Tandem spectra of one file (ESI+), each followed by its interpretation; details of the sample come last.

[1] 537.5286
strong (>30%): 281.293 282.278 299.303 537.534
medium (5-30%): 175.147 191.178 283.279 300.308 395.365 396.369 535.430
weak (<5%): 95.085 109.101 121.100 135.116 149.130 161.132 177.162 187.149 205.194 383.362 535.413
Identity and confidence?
Tentatively N-[2-(hexadecanoylamino)ethyl]hexadecanamide, CCCCCCCCCCCCCCCC(=O)NCCNC(=O)CCCCCCCCCCCCCCC or a related isomer (C34H68N2O2, [M+H]+). Likely class: Fatty Acyls. This scan alone may not settle the call. RT 1070 s.
Fragment ions: 95.085: C7H11+ | 109.101: C8H13+ | 177.162: C13H21+ | 187.149: C14H19+ | 205.194: C15H25+ | 281.293: C18H37N2+ | 282.278: C18H36NO+ | 299.303: C18H39N2O+ | 395.365: C24H47N2O2+ (loss of C10H22) | 537.534: C34H69N2O2+ precursor
Ranked candidates for C34H68N2O2 [M+H]+: N-[2-(hexadecanoylamino)ethyl]hexadecanamide, CCCCCCCCCCCCCCCC(=O)NCCNC(=O)CCCCCCCCCCCCCCC, p=0.62 | other, p=0.38

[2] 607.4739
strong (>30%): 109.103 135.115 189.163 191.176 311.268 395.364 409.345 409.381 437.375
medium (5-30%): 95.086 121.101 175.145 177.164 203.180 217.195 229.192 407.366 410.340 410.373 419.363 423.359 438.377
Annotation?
Ion formula probably C40H63O4+. Another ion of the same compound would help confirm this. RT 1067 s.
Fragment ions: 95.086: C7H11+ | 177.164: C13H21+ | 189.163: C14H21+ | 203.180: C15H23+ | 217.195: C16H25+ | 395.364: C29H47+ | 407.366: C30H47+ | 409.345: C29H45O+ (loss of C11H18O3) | 409.381: C30H49+ (loss of C10H14O4) | 419.363: C31H47+ (loss of C9H16O4) | 423.359: C30H47O+ (loss of C10H16O3) | 437.375: C31H49O+ (loss of C9H14O3)

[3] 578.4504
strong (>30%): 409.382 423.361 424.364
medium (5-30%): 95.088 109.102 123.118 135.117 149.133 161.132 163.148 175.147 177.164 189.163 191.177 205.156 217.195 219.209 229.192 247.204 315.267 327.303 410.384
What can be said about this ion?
Ion formula probably C38H60NO3+. This scan alone may not settle the call. RT 1091 s.
Fragment ions: 109.102: C8H13+ | 177.164: C13H21+ | 189.163: C14H21+ | 205.156: C14H21O+ | 217.195: C16H25+ | 219.209: C16H27+ | 229.192: C17H25+ | 247.204: C17H27O+ | 315.267: C22H35O+ | 327.303: C24H39+ | 409.382: C30H49+ (loss of C8H11NO3) | 423.361: C30H47O+ (loss of C8H13NO2)

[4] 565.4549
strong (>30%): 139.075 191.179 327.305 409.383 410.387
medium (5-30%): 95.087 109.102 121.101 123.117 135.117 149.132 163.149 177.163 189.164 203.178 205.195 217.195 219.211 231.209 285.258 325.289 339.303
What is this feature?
C38H61O3+; most likely C38H60O3 as [M+H]+. No structure assigned. This scan alone may not settle the call. RT 1081 s.
Fragment ions: 95.087: C7H11+ | 109.102: C8H13+ | 139.075: C8H11O2+ | 177.163: C13H21+ | 189.164: C14H21+ | 203.178: C15H23+ | 205.195: C15H25+ | 217.195: C16H25+ | 219.211: C16H27+ | 231.209: C17H27+ | 285.258: C21H33+ | 325.289: C24H37+ | 327.305: C24H39+ | 339.303: C25H39+ | 409.383: C30H49+ (loss of C8H12O3)

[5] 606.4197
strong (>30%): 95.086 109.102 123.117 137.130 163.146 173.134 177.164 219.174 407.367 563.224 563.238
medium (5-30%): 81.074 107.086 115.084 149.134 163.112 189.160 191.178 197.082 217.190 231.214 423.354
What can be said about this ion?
Small ions: 109.102 C8H13+, 107.086 C8H11+, 95.086 C7H11+. RT 1075 s.

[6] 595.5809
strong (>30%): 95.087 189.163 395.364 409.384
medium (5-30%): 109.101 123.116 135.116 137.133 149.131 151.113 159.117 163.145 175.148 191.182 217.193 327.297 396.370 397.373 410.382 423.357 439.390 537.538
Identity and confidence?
Candidate ion formulas, none certain: C42H75O+, score 0.50. The first would be C42H74O as [M+H]+. Assuming C42H75O+: main product ions: 537.538 C39H69+, 439.390 C31H51O+, 409.384 C30H49+, 395.364 C29H47+, 217.193 C16H25+, 189.163 C14H21+, 159.117 C12H15+, 151.113 C10H15O+, 137.133 C10H17+, 109.101 C8H13+, 95.087 C7H11+. RT 1072 s.

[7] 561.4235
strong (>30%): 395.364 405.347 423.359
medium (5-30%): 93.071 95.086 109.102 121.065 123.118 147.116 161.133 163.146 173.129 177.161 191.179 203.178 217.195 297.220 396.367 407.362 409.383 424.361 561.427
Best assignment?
Small ions: 109.102 C8H13+, 95.086 C7H11+, 93.071 C7H9+. Candidate ion formulas, none certain: C33H57N2O5+, score 0.14. RT 1062 s.

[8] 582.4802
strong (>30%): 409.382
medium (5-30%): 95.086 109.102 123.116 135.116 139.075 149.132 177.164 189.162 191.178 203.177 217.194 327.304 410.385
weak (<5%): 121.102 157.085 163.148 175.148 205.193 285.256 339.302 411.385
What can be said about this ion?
Small ions: 109.102 C8H13+, 95.086 C7H11+. RT 1085 s.

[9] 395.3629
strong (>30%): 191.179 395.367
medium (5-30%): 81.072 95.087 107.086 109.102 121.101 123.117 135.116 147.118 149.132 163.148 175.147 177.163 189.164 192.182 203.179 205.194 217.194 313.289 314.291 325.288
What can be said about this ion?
Small ions: 109.102 C8H13+, 107.086 C8H11+, 95.087 C7H11+. Candidate ion formulas, none certain: C24H47N2O2+, score 0.48. RT 1081 s.

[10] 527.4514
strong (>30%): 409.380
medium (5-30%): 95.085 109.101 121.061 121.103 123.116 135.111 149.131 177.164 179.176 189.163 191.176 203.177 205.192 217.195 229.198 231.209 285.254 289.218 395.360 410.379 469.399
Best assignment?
Ion formula probably C34H59N2O2+. Another ion of the same compound would help confirm this. RT 1051 s.
Fragment ions: 95.085: C7H11+ | 109.101: C8H13+ | 177.164: C13H21+ | 189.163: C14H21+ | 205.192: C10H25N2O2+ | 217.195: C16H25+ | 289.218: C19H29O2+ | 395.360: C24H47N2O2+ (loss of C10H12) | 410.379: C29H48N+ (loss of C5H11NO2) | 469.399: C32H53O2+ (loss of C2H6N2)

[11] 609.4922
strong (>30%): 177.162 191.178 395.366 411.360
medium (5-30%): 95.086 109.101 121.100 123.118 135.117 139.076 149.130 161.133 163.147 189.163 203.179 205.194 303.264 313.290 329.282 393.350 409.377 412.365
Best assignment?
Small ions: 109.101 C8H13+, 95.086 C7H11+. RT 1051 s.

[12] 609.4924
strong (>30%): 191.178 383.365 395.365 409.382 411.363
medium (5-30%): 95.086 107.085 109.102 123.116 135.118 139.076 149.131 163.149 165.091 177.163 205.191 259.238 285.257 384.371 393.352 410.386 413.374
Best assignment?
Small ions: 109.102 C8H13+, 95.086 C7H11+. Candidate ion formulas, none certain: C40H65O4+, score 0.09. RT 1090 s.

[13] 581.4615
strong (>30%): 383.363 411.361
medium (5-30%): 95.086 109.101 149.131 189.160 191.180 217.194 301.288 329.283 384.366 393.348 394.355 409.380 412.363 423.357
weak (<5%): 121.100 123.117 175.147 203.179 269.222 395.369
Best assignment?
Ion formula probably C38H61O4+. This scan alone may not settle the call. RT 1058 s.
Fragment ions: 95.086: C7H11+ | 109.101: C8H13+ | 203.179: C15H23+ | 217.194: C16H25+ | 301.288: C22H37+ | 329.283: C23H37O+ | 383.363: C28H47+ (loss of C10H14O4) | 393.348: C29H45+ (loss of C9H16O4) | 395.369: C29H47+ (loss of C9H14O4) | 409.380: C30H49+ (loss of C8H12O4) | 411.361: C29H47O+ (loss of C9H14O3) | 423.357: C30H47O+ (loss of C8H14O3)

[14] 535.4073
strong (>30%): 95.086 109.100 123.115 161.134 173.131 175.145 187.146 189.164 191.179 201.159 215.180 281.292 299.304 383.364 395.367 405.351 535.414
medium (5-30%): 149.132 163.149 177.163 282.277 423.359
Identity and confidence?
Small ions: 95.086 C7H11+. Candidate ion formulas, none certain: C31H55N2O5+, score 0.10. RT 1068 s.

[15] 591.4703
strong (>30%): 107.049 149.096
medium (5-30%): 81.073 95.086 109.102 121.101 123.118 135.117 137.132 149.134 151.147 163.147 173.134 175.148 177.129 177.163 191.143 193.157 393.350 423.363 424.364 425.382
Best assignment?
Small ions: 109.102 C8H13+, 95.086 C7H11+. RT 1077 s.

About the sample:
Source given for the study: eudicotyledons
Instrument: Maxis II q-TOF
Preparation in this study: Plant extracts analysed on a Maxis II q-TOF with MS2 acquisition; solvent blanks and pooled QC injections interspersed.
Study: Various plant parts
